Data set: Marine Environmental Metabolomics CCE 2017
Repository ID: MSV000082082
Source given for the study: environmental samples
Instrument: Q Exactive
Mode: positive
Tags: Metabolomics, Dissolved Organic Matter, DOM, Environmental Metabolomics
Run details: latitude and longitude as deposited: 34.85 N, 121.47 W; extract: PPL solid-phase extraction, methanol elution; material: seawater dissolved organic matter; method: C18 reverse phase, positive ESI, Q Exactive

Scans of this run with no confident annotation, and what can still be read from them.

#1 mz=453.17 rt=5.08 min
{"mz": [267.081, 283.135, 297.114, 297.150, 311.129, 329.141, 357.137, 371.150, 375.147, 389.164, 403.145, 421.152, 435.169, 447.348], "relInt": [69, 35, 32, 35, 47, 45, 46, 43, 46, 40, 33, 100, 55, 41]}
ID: Formula: undetermined. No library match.

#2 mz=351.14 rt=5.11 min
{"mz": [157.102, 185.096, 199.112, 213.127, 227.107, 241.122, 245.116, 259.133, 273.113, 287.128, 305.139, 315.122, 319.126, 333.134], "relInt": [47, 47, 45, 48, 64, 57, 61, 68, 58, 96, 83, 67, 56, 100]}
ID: Likely calcium adduct ion: CaC18H28O2Cl+.

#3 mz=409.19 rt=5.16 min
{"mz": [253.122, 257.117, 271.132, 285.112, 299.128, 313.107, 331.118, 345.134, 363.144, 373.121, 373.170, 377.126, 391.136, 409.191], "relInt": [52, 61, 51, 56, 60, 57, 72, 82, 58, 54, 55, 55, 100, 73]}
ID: Likely calcium adduct ion: CaC17H36NO5Cl+. This scan alone may not settle the call.

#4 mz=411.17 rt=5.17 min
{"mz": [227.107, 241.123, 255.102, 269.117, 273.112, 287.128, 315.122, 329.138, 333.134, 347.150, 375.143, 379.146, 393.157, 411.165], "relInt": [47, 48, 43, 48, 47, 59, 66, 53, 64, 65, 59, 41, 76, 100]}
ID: Likely calcium adduct ion: CaC16H34NO6Cl+.

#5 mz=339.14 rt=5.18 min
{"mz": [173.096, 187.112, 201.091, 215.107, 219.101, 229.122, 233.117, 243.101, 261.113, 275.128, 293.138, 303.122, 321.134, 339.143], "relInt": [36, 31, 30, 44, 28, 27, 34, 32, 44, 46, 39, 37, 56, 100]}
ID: Likely calcium adduct ion: CaC17H28O2Cl+.

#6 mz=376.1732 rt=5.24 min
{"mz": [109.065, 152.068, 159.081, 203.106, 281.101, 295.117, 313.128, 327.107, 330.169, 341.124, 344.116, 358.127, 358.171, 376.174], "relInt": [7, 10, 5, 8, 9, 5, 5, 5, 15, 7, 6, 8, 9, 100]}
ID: Small ions: 109.065 C7H9O+. Formula: undetermined. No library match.

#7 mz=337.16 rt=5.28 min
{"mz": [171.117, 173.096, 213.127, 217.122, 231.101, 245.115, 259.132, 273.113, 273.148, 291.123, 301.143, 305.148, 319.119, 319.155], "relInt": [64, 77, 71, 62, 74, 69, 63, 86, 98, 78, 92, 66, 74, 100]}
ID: Likely calcium adduct ion: CaC13H31NO4S+.

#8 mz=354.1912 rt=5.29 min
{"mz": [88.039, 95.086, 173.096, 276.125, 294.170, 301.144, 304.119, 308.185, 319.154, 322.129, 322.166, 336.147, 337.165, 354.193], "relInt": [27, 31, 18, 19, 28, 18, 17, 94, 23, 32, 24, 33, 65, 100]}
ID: Small ions: 95.086 C7H11+, 88.039 C3H6NO2+. Formula: undetermined. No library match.
